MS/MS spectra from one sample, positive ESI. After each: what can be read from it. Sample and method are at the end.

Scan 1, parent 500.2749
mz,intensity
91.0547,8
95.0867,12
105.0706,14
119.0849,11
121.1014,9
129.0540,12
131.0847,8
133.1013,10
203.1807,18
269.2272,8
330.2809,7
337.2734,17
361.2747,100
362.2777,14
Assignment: Likely formula C23H44NO7P ([M+Na]+, ion C23H44NNaO7P+). Likely class: Glycerophospholipids. This scan alone may not settle the call. (p = 0.80). Elutes at 6.7 min.
Annotated peaks: 91.0547 C7H7+ | 95.0867 C7H11+ | 105.0706 C8H9+ | 119.0849 C9H11+ | 121.1014 C9H13+ | 129.0540 C6H9O3+ | 133.1013 C10H13+ | 203.1807 C15H23+ | 269.2272 C20H29+ | 330.2809 C22H36NO+ (CH8NaO6P lost)

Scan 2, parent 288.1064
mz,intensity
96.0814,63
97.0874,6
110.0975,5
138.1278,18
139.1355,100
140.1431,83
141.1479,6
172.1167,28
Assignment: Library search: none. No formula scored well. Fragments with one fitting formula: 96.0814 C6H10N+. Elutes at 6.7 min.

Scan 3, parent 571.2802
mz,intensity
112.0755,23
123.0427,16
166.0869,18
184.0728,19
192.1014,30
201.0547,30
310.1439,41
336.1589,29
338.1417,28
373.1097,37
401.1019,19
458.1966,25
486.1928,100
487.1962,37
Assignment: Tentatively O=C(C1C=CC(c2ccc3c(c2)OCO3)C(C=Cc2ccc3c(c2)OCO3)C1C(=O)N1CCCCC1)N1CCCCC1 or a related isomer (C34H38N2O6, [M+H]+). Likely class: Benzodioxoles. (p = 0.51). Elutes at 7.2 min.
Annotated peaks: 112.0755 C6H10NO+ | 166.0869 C9H12NO2+ | 184.0728 C9H12O4+• | 201.0547 C12H9O3+ | 310.1439 C19H20NO3+ | 336.1589 C18H24O6+• | 338.1417 C23H18N2O+• | 401.1019 C24H17O6+ (C10H22N2 lost) | 458.1966 C28H28NO5+ (C6H11NO lost) | 486.1928 C29H28NO6+ (C5H11N lost)
Structure candidates for C34H38N2O6 [M+H]+, most likely first: O=C(C1C=CC(c2ccc3c(c2)OCO3)C(C=Cc2ccc3c(c2)OCO3)C1C(=O)N1CCCCC1)N1CCCCC1, p=0.29 | O=C(C1C=CC(c2ccc3c(c2)OCO3)C(C(=O)N2CCCCC2)C1C=Cc1ccc2c(c1)OCO2)N1CCCCC1, p=0.13 | Pipercyclobutanamide A(rel), O=C(C=CC1C(C=Cc2ccc3c(c2)OCO3)C(C(=O)N2CCCCC2)C1c1ccc2c(c1)OCO2)N1CCCCC1, p=0.05 | O=C(C=CC1C(c2ccc3c(c2)OCO3)C=CC(C(=O)N2CCCCC2)C1c1ccc2c(c1)OCO2)N1CCCCC1, p=0.05 | O=C(C1C(C=Cc2ccc3c(c2)OCO3)C(C=Cc2ccc3c(c2)OCO3)C1C(=O)N1CCCCC1)N1CCCCC1, p=0.03 | not listed, p=0.45

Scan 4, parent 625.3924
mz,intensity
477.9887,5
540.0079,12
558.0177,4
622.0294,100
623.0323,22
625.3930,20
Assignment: Best ion formula, uncertain: C34H57O10+. The call may need more than this one scan. Much of the strong signal is not assigned to this ion. Elutes at 7.2 min.

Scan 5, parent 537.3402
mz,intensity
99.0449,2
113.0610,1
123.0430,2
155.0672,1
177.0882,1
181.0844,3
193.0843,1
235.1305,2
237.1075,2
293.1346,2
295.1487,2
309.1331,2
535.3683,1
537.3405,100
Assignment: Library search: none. No formula scored well. Fragments with one fitting formula: 99.0449 C5H7O2+. Elutes at 7.2 min.

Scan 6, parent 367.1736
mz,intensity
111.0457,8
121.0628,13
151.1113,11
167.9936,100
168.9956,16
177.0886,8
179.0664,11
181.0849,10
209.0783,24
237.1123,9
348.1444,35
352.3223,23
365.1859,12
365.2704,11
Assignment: Best ion formula, uncertain: C17H28NaO7+. The call may need more than this one scan. Much of the strong signal is not assigned to this ion. Elutes at 7.5 min.

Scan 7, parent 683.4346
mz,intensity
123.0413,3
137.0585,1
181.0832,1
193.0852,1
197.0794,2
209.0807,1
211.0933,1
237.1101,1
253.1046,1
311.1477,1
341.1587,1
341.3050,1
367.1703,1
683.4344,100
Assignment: Best ion formula, uncertain: C35H64NaO11+. This ion alone may not settle the call. (p = 0.70). Elutes at 7.5 min.
Annotated peaks: 137.0585 C6H10NaO2+ | 181.0832 C8H14NaO3+ | 197.0794 C8H14NaO4+ | 209.0807 C11H13O4+ | 237.1101 C11H18NaO4+ | 253.1046 C11H18NaO5+ | 311.1477 C14H24NaO6+ | 341.1587 C15H26NaO7+ | 341.3050 C21H41O3+ | 683.4344 C35H64NaO11+ precursor

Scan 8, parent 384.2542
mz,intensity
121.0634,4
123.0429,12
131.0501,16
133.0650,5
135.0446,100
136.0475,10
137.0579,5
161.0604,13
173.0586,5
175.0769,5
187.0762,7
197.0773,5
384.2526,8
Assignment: Best ion formula, uncertain: C24H34NO3+. The call may need more than this one scan. (p = 0.54). Elutes at 8.0 min.
Annotated peaks: 131.0501 C9H7O+ | 133.0650 C9H9O+ | 135.0446 C8H7O2+ | 161.0604 C10H9O2+ | 187.0762 C12H11O2+ (C12H23NO lost) | 384.2526 C24H34NO3+ precursor

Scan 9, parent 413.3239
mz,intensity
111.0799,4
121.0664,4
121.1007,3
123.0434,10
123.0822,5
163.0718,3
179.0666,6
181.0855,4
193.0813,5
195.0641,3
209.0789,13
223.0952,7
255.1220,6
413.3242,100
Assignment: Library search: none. No formula scored well. Elutes at 8.1 min.

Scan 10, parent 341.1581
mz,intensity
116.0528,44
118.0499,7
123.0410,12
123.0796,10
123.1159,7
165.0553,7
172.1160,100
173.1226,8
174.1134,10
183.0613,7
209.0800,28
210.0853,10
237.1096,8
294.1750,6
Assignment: Best ion formula, uncertain: C15H26NaO7+. The call may need more than this one scan. Much of the strong signal is not assigned to this ion. Elutes at 8.2 min.

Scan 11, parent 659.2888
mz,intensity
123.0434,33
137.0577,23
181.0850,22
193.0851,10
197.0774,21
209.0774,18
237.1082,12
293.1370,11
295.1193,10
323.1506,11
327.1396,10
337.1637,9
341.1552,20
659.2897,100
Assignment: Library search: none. No formula scored well. Elutes at 8.7 min.

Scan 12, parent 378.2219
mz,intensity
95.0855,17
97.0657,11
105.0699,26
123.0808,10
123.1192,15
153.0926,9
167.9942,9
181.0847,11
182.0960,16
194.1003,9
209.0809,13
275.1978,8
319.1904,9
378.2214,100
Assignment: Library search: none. No formula scored well. Fragments with one fitting formula: 105.0699 C8H9+, 95.0855 C7H11+. Elutes at 8.8 min.

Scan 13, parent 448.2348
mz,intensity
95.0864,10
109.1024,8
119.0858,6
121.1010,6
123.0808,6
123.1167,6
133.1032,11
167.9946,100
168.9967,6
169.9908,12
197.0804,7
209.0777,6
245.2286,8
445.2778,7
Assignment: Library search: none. No formula scored well. Fragments with one fitting formula: 123.1167 C9H15+, 121.1010 C9H13+, 119.0858 C9H11+. Elutes at 9.0 min.

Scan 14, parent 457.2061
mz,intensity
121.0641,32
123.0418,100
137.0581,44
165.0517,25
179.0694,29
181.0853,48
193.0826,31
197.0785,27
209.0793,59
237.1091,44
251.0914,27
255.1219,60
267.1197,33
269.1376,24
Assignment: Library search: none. No formula scored well. Elutes at 9.4 min.

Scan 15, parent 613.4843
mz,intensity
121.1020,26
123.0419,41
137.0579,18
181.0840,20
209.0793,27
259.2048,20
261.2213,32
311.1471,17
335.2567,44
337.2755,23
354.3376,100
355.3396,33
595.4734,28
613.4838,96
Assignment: Composition C39H65O5+; not identified further. This scan alone may not settle the call. Elutes at 9.5 min.

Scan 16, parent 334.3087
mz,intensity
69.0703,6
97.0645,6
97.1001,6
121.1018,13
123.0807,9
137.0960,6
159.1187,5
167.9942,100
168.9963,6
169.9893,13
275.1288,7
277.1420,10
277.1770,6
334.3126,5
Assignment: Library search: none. No formula scored well. Fragments with one fitting formula: 121.1018 C9H13+, 69.0703 C5H9+. Elutes at 9.7 min.

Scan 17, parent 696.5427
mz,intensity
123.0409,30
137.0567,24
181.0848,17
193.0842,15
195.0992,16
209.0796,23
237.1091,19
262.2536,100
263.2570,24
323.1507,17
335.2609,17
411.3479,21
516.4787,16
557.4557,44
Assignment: Best ion formula, uncertain: C40H74NO8+. This scan alone may not settle the call. Elutes at 9.9 min.

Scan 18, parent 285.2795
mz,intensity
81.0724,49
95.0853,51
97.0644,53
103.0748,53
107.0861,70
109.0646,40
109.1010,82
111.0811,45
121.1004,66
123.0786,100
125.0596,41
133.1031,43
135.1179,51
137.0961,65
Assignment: Best ion formula, uncertain: C18H37O2+. Elutes at 10.0 min.

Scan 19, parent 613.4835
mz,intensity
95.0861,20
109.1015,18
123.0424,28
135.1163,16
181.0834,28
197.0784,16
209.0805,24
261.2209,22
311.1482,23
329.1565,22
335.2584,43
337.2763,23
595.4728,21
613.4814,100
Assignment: Likely formula C39H64O5 ([M+H]+, ion C39H65O5+). Elutes at 10.1 min.

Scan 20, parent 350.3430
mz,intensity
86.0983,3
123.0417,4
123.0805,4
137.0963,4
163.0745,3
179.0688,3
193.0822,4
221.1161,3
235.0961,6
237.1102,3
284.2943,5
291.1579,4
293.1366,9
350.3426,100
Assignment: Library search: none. No formula scored well. Fragments with one fitting formula: 137.0963 C9H13O+. Elutes at 10.1 min.

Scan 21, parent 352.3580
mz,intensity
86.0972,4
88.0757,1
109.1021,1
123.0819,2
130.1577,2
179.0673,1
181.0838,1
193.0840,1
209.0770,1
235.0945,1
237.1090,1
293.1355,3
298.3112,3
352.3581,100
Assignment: Best ion formula, uncertain: C23H46NO+. Elutes at 10.3 min.

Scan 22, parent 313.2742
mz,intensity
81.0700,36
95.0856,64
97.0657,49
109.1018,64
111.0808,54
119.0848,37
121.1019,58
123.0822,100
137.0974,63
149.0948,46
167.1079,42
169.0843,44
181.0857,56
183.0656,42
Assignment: Composition C19H37O3+; not identified further. This scan alone may not settle the call. Elutes at 10.5 min.

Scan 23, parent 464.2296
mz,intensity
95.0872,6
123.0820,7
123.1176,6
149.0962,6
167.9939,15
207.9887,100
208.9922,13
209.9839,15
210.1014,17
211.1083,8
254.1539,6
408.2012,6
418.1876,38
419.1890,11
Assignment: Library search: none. No formula scored well. Losses from the precursor: C2H6O to 418.1876. Fragments with one fitting formula: 149.0962 C10H13O+, 123.1176 C9H15+. Elutes at 10.7 min.

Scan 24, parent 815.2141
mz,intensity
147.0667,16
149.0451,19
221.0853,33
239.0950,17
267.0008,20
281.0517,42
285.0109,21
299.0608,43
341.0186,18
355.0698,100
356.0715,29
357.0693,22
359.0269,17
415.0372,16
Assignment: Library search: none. No formula scored well. Fragments with one fitting formula: 149.0451 C5H9O5+, 147.0667 C7H7N4+. Elutes at 10.8 min.

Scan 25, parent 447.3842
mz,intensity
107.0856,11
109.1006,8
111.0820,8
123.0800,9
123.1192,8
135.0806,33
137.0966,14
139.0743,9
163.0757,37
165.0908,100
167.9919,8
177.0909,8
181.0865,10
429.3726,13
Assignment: Likely formula C29H50O3 ([M+H]+, ion C29H51O3+). Likely class: Prenol lipids. (p = 0.85). Elutes at 10.8 min.
Annotated peaks: 107.0856 C8H11+ | 109.1006 C8H13+ | 135.0806 C9H11O+ | 137.0966 C9H13O+ | 163.0757 C10H11O2+ | 165.0908 C10H13O2+ | 177.0909 C11H13O2+ | 181.0865 C10H13O3+ | 429.3726 C29H49O2+ (H2O lost)
Structure candidates for C29H50O3 [M+H]+, most likely first: Tocopherylquinone, CC1=C(C)C(=O)C(CCC(C)(O)CCCC(C)CCCC(C)CCCC(C)C)=C(C)C1=O, p=0.30 | Cc1c(O)c(C)c2c(c1CO)OC(C)(CCCC(C)CCCC(C)CCCC(C)C)CC2, p=0.16 | CC1=C(C)C2(O)OC(C)(CCCC(C)CCCC(C)CCCC(C)C)CCC2=C(C)C1=O, p=0.09 | CC1=C(C)C2=C(CCC(C)(CCCC(C)CCCC(C)CCCC(C)C)O2)C(C)(O)C1=O, p=0.09 | CCCCCCCCCCCCCCCCC1(C)CCC2=C(C)C(=O)C(C)=C(C)C2(O)O1, p=0.07 | not listed, p=0.29

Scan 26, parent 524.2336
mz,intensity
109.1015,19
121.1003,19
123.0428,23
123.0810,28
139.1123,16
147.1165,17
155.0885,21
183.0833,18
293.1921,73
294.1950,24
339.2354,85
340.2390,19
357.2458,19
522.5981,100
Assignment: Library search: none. No formula scored well. Fragments with one fitting formula: 139.1123 C9H15O+, 109.1015 C8H13+. Elutes at 10.9 min.

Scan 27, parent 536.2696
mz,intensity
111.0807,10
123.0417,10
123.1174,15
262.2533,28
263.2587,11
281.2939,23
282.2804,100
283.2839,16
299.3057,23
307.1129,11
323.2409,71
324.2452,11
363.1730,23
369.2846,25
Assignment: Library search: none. No formula scored well. Fragments with one fitting formula: 123.1174 C9H15+, 111.0807 C7H11O+. Elutes at 10.9 min.

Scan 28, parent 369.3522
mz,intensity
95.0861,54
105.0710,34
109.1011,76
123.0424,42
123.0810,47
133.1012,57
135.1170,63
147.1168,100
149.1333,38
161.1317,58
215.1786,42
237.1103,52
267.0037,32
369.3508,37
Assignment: Composition C27H45+; not identified further. Elutes at 10.9 min.

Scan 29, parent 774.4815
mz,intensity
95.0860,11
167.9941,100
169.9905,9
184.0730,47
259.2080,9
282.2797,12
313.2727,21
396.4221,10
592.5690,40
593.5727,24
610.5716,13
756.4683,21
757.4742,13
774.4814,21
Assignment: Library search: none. No formula scored well. Fragments with one fitting formula: 95.0860 C7H11+. Elutes at 11.1 min.

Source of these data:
Source given for the study: food metagenome
MS platform: maXis
Preparation in this study: Ethanol extraction; C18 reversed-phase UHPLC; Bruker maXis Impact QTOF, positive polarity, LC-MS and LC-MS/MS.
Run details: extract: ethanol; food: Spagetties, black beans, cooked mortadella; material: food; setting: Amazon food; method: C18 RP-UHPLC, maXis Impact, positive mode
Title: UrbanizationGradient Foods
MassIVE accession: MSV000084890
